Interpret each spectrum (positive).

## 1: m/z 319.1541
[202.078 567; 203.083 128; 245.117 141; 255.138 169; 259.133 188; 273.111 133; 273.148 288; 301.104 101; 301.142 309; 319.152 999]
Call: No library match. Formula: undetermined. Precursor loses CH2O2 to 273.148, C2H6O to 273.111, C2H4O2 to 259.133, CH2O2 + H2O to 255.138. RT = 5.4 min

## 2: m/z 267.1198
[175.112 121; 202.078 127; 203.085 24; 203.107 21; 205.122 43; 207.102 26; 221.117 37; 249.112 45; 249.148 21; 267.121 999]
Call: Tentative composition C12H20NaO5+. Another ion of the same compound would help confirm this. RT = 5.4 min

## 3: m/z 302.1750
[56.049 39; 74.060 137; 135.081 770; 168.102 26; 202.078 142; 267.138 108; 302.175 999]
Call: [M+H]+ of C18H23NO3, probably 4-[2-[4-(3-amino-2-hydroxypropoxy)phenyl]propan-2-yl]phenol, CC(C)(c1ccc(O)cc1)c1ccc(OCC(O)CN)cc1. Class: Benzene and substituted derivatives. RT = 5.5 min.
Peak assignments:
  302.175: precursor
  267.138: C18H19O2+ (H2O + NH3 lost)
  135.081: C9H11O+ from *C(C)(C)c1ccc(O)cc1
  74.060: C3H8NO+
  56.049: C3H6N+
Candidates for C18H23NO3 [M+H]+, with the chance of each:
  4-[2-[4-(3-amino-2-hydroxypropoxy)phenyl]propan-2-yl]phenol, CC(C)(c1ccc(O)cc1)c1ccc(OCC(O)CN)cc1: 0.73
  other: 0.27

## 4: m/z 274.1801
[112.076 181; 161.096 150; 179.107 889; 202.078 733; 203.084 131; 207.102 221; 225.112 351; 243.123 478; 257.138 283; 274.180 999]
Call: Tentative composition C17H24NO2+. RT = 5.5 min

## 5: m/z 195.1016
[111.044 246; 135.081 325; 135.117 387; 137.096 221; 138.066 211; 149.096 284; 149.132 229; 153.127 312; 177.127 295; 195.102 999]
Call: Ion C11H15O3+, likely [M+H]+ of C11H14O3; structure open. RT = 5.5 min.
Peak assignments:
  195.102: precursor
  149.096: C10H13O+ (CH2O2 lost)
  137.096: C9H13O+ (C2H2O2 lost)
  135.081: C9H11O+ (C2H4O2 lost)
  111.044: C6H7O2+ (C5H8O lost)

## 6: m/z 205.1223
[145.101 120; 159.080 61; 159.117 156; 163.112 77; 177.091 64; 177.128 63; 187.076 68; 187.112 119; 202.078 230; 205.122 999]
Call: The ion is C13H17O2+. RT = 5.5 min.
Peak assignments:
  205.122: precursor
  187.112: C13H15O+ (H2O lost)
  177.128: C12H17O+ (CO lost)
  177.091: C11H13O2+ (C2H4 lost)
  163.112: C11H15O+ (C2H2O lost)
  159.117: C12H15+ (CH2O2 lost)
  159.080: C11H11O+ (C2H6O lost)
  145.101: C11H13+ (C2H4O2 lost)

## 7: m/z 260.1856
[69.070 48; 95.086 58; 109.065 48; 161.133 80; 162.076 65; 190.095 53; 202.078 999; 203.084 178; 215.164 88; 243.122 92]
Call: Tentative composition C13H26NO4+. Much of the strong signal is not assigned to this ion. RT = 5.5 min

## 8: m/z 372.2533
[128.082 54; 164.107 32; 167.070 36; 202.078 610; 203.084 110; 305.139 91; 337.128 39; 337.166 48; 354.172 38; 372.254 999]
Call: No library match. Candidate ion formulas, none certain: C23H34NO3+ 0.17. Low-mass fragments fit 167.070 C9H11O3+, 164.107 C10H14NO+, 128.082 C5H10N3O+. RT = 5.6 min

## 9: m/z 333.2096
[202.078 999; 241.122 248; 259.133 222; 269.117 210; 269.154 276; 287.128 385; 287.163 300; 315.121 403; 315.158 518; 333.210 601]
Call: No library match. Formula: undetermined. RT = 5.6 min

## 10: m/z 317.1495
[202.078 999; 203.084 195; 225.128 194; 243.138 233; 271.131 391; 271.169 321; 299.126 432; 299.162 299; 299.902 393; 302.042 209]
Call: Tentative composition C17H21N2O4+. This spectrum alone may not be enough to confirm it. RT = 5.6 min.
Peak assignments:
  243.138: C16H19O2+ (CH2N2O2 lost)
  225.128: C16H17O+ (CH4N2O3 lost)

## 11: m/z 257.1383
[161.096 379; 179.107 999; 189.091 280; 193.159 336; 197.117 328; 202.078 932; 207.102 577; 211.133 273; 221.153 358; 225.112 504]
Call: Ion C13H21O5+, likely [M+H]+ of C13H20O5; structure open. RT = 5.6 min.
Peak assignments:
  225.112: C12H17O4+ (CH4O lost)
  211.133: C12H19O3+ (CH2O2 lost)
  207.102: C12H15O3+ (CH6O2 lost)
  197.117: C11H17O3+ (C2H4O2 lost)
  189.091: C12H13O2+ (CH8O3 lost)
  179.107: C11H15O2+ (C2H6O3 lost)
  161.096: C11H13O+ (C2H8O4 lost)

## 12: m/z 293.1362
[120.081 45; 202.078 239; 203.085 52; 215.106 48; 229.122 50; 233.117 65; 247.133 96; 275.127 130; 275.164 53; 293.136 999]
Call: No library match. Formula: undetermined. Low-mass fragments fit 120.081 C8H10N+. Commonly read as 120.081 (phenylalanine immonium), though other structures fit. RT = 5.6 min

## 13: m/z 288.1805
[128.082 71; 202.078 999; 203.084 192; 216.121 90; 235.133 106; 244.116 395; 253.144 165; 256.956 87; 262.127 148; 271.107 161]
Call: The ion is C14H26NO5+. A better scan would help confirm this. RT = 5.6 min

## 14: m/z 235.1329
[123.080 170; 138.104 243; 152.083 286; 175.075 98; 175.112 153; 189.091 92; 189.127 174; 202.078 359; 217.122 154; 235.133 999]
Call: Ion C14H19O3+, likely [M+H]+ of C14H18O3; structure open. RT = 5.6 min.
Peak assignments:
  235.133: precursor
  217.122: C14H17O2+ (H2O lost)
  189.127: C13H17O+ (CH2O2 lost)
  189.091: C12H13O2+ (C2H6O lost)
  175.112: C12H15O+ (C2H4O2 lost)
  175.075: C11H11O2+ (C3H8O lost)
  152.083: C9H12O2+•

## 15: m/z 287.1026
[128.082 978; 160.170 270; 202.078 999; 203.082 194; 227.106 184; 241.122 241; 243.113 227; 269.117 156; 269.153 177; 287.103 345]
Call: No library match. Formula: undetermined. Precursor loses CO2 to 243.113. Low-mass fragments fit 128.082 C5H10N3O+. RT = 5.6 min

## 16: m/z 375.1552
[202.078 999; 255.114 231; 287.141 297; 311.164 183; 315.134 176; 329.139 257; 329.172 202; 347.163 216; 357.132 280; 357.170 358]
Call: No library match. Formula: undetermined. Precursor loses C2H4O2 to 315.134. RT = 5.6 min

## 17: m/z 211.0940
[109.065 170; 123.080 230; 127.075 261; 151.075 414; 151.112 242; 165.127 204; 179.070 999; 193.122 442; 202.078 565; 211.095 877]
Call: The ion is C9H16NaO4+. Another ion of the same compound would help confirm this. RT = 5.7 min

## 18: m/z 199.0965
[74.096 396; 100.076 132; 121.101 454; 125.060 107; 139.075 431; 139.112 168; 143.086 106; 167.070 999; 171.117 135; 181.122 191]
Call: Ion C10H15O4+, likely [M+H]+ of C10H14O4; structure open. RT = 5.7 min.
Peak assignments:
  167.070: C9H11O3+ (CH4O lost)
  139.075: C8H11O2+ (C2H4O2 lost)
  125.060: C7H9O2+ (C3H6O2 lost)

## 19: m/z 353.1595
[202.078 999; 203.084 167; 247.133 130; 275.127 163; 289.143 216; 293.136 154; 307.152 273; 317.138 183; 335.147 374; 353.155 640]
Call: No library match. Formula: undetermined. Precursor loses 2 H2O to 317.138, CH2O2 + H2O to 289.143. RT = 5.7 min

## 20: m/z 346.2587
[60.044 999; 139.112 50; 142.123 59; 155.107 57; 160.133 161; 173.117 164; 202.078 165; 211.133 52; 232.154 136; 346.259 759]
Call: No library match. Candidate ion formulas, none certain: C18H36NO5+ 0.90. The first would be C18H35NO5 as [M+H]+. If C18H36NO5+: fragments: 232.154 C11H22NO4+, 173.117 C9H17O3+, 160.133 C8H18NO2+, 155.107 C9H15O2+, 142.123 C8H16NO+, 139.112 C9H15O+, 60.044 C2H6NO+. RT = 5.7 min

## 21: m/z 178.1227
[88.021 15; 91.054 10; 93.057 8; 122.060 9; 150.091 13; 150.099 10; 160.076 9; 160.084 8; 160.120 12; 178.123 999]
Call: Tentative composition C11H16NO+. RT = 5.7 min

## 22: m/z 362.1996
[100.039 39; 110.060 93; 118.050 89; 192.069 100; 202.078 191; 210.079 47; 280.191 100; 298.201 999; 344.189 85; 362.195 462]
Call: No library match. Candidate ion formulas, none certain: C17H32NO5S+ 0.45. Low-mass fragments fit 118.050 C4H8NO3+, 110.060 C6H8NO+. RT = 5.7 min

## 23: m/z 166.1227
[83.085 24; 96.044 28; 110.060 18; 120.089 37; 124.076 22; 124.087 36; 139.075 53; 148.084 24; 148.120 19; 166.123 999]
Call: Tentative composition C10H16NO+. This spectrum alone may not be enough to confirm it. RT = 5.7 min

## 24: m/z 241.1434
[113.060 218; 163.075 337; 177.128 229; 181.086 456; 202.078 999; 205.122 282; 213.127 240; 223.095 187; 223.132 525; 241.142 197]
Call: Ion C13H21O4+, likely [M+H]+ of C13H20O4; structure open. RT = 5.8 min.
Peak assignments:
  241.142: precursor
  223.132: C13H19O3+ (H2O lost)
  205.122: C13H17O2+ (2 H2O lost)
  181.086: C10H13O3+ (C3H8O lost)
  177.128: C12H17O+ (CH2O2 + H2O lost)
  163.075: C10H11O2+ (C3H10O2 lost)
  113.060: C6H9O2+

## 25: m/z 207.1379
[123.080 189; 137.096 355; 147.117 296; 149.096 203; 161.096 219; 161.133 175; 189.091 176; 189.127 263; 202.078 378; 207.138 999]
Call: The ion is C13H19O2+. RT = 5.8 min.
Peak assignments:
  207.138: precursor
  189.127: C13H17O+ (H2O lost)
  161.133: C12H17+ (CH2O2 lost)
  161.096: C11H13O+ (C2H6O lost)
  149.096: C10H13O+ (C3H6O lost)
  147.117: C11H15+ (C2H4O2 lost)
  137.096: C9H13O+ (C4H6O lost)

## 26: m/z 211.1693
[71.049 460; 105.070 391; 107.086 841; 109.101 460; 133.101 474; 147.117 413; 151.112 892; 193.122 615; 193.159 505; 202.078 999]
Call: The ion is C13H23O2+. RT = 5.8 min.
Peak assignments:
  193.159: C13H21O+ (H2O lost)
  151.112: C10H15O+ (C3H8O lost)
  147.117: C11H15+ (C2H8O2 lost)
  133.101: C10H13+ (C3H10O2 lost)
  109.101: C8H13+
  107.086: C8H11+
  105.070: C8H9+
  71.049: C4H7O+

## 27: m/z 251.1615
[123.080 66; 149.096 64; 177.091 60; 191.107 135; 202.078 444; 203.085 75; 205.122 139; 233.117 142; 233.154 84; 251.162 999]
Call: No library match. Formula: undetermined. RT = 5.8 min

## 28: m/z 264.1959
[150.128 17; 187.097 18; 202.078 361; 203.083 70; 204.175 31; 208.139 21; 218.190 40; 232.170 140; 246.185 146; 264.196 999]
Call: Ion C16H26NO2+, likely [M+H]+ of C16H25NO2; structure open. RT = 5.8 min

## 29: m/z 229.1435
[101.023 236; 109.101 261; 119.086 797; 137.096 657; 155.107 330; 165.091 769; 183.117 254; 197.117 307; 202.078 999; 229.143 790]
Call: Ion C12H21O4+, likely [M+H]+ of C12H20O4; structure open. RT = 5.9 min.
Peak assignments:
  229.143: precursor
  197.117: C11H17O3+ (CH4O lost)
  165.091: C10H13O2+ (C2H8O2 lost)
  155.107: C9H15O2+ (C3H6O2 lost)
  137.096: C9H13O+ (C3H8O3 lost)
  119.086: C9H11+
  109.101: C8H13+
  101.023: C4H5O3+

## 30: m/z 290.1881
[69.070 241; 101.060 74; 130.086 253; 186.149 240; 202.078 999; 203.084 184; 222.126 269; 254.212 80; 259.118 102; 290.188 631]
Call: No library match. Formula: undetermined. Precursor loses C5H8 to 222.126. Low-mass fragments fit 130.086 C6H12NO2+, 101.060 C5H9O2+, 69.070 C5H9+. RT = 5.9 min

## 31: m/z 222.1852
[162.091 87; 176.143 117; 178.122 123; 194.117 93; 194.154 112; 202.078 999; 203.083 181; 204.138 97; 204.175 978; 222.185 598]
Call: Tentative composition C14H24NO+. RT = 5.9 min.
Peak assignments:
  222.185: precursor
  204.175: C14H22N+ (H2O lost)
  194.154: C12H20NO+ (C2H4 lost)
  178.122: C11H16NO+ (C3H8 lost)
  176.143: C12H18N+ (C2H6O lost)

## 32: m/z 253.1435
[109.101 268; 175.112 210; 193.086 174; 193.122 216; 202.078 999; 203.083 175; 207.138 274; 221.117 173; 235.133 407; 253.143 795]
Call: Tentative composition C14H21O4+. This spectrum alone may not be enough to confirm it. RT = 5.9 min.
Peak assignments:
  253.143: precursor
  235.133: C14H19O3+ (H2O lost)
  221.117: C13H17O3+ (CH4O lost)
  207.138: C13H19O2+ (CH2O2 lost)
  193.122: C12H17O2+ (C2H4O2 lost)
  193.086: C11H13O3+ (C3H8O lost)
  175.112: C12H15O+ (C2H6O3 lost)
  109.101: C8H13+
Candidates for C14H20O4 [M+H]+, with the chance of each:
  CCC(C=C(C)c1cc(OC)c(C)c(=O)o1)CO: 0.08
  CC=C(C)C(O)C(C)c1cc(OC)c(C)c(=O)o1: 0.03
  other: 0.89

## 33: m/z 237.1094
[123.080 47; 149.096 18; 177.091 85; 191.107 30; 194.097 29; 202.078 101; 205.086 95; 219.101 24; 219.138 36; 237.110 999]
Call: The ion is C11H18NaO4+. Another ion of the same compound would help confirm this. RT = 6.0 min

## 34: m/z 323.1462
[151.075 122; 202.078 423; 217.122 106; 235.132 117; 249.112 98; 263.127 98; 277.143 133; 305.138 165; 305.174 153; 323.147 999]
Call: Tentative composition C15H24NaO6+. This spectrum alone may not be enough to confirm it. RT = 6.0 min

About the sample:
Listed for the study as a whole: Synechococcus, environmental samples
Mass spectrometer: Orbitrap Exploris 480
This injection: method: Pos mode, MS2, Orbitrap Exploris 480, C18; material: DOM extract with high algal extract (45 ug)
Study: DOM Interlab Ring Trial LCMS - Lab 26
